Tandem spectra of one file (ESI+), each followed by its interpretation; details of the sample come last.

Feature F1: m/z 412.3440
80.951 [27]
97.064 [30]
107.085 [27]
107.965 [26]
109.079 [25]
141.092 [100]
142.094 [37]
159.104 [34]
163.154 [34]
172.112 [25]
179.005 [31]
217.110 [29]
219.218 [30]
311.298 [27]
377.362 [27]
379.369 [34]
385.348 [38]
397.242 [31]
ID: Tentative composition C24H46NO4+. A better scan would help confirm this. Much of the strong signal is not assigned to this ion. Retention 8.3 min.

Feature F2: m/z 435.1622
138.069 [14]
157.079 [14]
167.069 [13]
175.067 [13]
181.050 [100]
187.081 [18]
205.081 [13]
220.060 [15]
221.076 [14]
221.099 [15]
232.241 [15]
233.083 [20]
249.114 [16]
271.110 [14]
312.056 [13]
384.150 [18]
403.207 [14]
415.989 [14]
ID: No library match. Formula: undetermined. Retention 2.9 min.

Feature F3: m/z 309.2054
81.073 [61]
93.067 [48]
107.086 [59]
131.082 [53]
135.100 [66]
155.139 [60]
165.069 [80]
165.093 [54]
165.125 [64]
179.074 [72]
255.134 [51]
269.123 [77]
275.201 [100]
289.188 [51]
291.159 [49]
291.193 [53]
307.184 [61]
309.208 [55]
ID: Tentative composition C18H29O4+. Much of the strong signal is not assigned to this ion. Retention 4.7 min.

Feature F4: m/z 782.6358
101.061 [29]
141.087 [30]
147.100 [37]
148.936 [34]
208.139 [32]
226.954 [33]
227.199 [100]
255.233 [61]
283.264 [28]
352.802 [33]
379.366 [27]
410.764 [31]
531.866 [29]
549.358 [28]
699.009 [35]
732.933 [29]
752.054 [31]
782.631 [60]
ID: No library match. Formula: undetermined. Fragments with one fitting formula: 101.061 C5H9O2+. Retention 9.9 min.

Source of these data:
Source: Homo sapiens
Acquired on: maXis
Run details: clinical group: healthy; material: skin swab, Face; treatment: personal products resumed; method: C18 positive ESI, maXis Q-TOF; time: week 9
Title: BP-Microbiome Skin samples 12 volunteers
